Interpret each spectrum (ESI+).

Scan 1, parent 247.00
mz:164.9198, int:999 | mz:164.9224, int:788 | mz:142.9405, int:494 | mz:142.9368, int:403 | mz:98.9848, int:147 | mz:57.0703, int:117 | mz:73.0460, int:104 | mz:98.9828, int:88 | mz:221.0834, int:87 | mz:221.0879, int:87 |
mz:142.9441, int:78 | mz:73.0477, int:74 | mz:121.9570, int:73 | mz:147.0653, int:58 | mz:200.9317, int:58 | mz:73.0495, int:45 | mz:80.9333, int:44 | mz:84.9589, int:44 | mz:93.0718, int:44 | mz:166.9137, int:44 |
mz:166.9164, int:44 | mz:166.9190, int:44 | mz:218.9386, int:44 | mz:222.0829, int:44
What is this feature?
Reads as inorganic or metal-containing ion. (p = 0.80). tR 19 s.

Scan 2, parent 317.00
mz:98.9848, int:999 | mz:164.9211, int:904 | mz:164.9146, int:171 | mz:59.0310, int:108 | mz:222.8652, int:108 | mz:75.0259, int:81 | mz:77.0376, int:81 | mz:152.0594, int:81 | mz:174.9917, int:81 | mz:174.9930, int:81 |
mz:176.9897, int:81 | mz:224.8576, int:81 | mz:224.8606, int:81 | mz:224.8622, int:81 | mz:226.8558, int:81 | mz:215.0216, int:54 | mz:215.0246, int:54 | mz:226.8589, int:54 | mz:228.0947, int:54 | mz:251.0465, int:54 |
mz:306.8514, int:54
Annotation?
Reads as inorganic or metal-containing ion. (p = 0.80). tR 19 s.

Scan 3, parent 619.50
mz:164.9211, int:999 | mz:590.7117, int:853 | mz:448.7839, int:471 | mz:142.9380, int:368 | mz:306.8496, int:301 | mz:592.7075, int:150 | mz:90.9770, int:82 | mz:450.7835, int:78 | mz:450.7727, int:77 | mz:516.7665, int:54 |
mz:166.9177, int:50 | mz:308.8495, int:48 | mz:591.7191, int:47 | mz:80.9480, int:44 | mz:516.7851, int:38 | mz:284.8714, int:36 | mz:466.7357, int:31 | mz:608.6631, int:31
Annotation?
Reads as inorganic or metal-containing ion. (p = 0.80). tR 20 s.

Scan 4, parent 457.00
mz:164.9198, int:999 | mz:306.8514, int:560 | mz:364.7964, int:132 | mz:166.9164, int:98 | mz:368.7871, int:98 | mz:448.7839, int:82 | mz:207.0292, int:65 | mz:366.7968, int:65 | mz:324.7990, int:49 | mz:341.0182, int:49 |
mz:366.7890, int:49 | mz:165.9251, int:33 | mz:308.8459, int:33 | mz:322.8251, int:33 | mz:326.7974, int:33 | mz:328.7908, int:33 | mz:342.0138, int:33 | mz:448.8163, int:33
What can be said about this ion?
Reads as inorganic or metal-containing ion. (p = 0.80). tR 19 s.

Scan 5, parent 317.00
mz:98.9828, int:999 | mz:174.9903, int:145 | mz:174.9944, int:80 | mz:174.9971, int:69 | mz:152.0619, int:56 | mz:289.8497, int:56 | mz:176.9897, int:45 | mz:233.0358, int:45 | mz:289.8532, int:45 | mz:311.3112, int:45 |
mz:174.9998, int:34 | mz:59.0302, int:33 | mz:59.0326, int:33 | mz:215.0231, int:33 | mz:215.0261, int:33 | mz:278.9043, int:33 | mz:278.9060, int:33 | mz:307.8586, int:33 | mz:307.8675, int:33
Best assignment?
Reads as inorganic or metal-containing ion. A better scan would help confirm this. (p = 0.78). tR 17 s.

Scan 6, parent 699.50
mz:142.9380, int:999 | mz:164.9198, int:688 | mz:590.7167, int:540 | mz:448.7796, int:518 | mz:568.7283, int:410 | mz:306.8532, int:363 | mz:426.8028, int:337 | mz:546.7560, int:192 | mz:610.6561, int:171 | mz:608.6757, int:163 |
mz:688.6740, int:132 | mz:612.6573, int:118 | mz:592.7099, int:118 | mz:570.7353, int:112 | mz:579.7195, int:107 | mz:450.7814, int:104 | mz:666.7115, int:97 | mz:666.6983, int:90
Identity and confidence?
Reads as inorganic or metal-containing ion. (p = 0.80). tR 19 s.

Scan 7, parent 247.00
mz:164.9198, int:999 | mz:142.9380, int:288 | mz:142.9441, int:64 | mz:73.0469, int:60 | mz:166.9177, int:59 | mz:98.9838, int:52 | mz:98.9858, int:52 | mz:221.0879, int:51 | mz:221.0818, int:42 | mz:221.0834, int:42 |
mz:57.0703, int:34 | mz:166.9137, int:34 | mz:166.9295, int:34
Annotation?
Reads as inorganic or metal-containing ion. (p = 0.80). tR 20 s.

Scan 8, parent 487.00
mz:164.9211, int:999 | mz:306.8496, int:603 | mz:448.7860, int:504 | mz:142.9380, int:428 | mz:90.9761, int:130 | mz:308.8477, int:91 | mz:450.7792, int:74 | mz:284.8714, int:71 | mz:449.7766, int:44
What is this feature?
Reads as inorganic or metal-containing ion. (p = 0.80). tR 20 s.

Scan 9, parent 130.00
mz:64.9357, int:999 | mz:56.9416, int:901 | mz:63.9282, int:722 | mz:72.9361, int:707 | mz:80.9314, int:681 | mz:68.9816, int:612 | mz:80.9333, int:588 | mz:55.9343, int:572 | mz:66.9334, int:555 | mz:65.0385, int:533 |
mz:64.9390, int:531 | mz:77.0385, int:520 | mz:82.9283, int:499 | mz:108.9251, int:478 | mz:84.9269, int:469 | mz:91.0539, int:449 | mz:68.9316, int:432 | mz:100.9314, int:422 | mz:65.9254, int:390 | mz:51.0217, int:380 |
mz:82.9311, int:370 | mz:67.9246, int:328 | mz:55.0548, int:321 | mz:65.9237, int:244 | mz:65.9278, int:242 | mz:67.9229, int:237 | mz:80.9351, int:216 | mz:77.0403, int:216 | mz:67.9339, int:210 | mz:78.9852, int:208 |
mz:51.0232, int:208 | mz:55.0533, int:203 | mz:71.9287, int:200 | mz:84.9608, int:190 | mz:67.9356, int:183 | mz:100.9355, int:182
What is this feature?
Reads as inorganic or metal-containing ion. (p = 0.65). tR 18 s.

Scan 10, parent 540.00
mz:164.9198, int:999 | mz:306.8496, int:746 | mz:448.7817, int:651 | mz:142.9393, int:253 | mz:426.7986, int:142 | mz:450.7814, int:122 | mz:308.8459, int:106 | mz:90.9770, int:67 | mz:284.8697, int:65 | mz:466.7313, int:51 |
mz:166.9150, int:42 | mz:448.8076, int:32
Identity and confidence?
Reads as inorganic or metal-containing ion. (p = 0.80). tR 20 s.

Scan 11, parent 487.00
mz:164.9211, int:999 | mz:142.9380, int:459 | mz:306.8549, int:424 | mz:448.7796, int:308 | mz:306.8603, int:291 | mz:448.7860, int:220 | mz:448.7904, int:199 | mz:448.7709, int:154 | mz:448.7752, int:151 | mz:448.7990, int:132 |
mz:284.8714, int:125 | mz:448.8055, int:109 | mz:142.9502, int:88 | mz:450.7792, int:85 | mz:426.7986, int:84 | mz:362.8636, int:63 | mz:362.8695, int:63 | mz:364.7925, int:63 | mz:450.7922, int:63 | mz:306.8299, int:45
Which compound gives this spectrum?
Reads as inorganic or metal-containing ion. (p = 0.80). tR 19 s.

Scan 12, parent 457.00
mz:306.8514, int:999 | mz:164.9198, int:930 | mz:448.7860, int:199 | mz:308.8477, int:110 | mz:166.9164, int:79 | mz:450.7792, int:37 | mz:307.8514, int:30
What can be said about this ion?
Reads as inorganic or metal-containing ion. (p = 0.80). tR 20 s.

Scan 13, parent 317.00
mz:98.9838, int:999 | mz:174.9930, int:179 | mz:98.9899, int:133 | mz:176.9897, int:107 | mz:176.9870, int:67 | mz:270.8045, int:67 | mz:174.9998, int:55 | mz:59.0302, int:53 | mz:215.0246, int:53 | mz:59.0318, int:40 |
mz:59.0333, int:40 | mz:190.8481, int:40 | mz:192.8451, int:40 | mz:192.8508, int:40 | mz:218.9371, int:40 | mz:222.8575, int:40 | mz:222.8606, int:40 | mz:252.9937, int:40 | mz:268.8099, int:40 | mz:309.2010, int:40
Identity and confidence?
Reads as inorganic or metal-containing ion. (p = 0.65). tR 18 s.

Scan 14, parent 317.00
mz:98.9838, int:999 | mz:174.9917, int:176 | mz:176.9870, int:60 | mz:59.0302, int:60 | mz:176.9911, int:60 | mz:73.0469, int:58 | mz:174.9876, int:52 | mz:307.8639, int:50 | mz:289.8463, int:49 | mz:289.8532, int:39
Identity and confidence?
Reads as inorganic or metal-containing ion. A better scan would help confirm this. (p = 0.78). tR 16 s.

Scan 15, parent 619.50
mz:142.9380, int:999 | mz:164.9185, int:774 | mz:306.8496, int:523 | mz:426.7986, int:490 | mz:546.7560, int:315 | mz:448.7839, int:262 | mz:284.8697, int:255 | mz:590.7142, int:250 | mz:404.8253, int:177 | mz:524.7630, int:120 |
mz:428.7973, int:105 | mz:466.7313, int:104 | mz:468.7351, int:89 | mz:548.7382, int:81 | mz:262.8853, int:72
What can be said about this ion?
Reads as inorganic or metal-containing ion. (p = 0.80). tR 19 s.

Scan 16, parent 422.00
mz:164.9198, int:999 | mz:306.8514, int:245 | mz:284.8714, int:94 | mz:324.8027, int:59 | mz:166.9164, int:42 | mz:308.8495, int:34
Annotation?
Reads as inorganic or metal-containing ion. (p = 0.80). tR 19 s.

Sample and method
Method: in-house method, reversed-phase LC-HRMS
Run type: blank
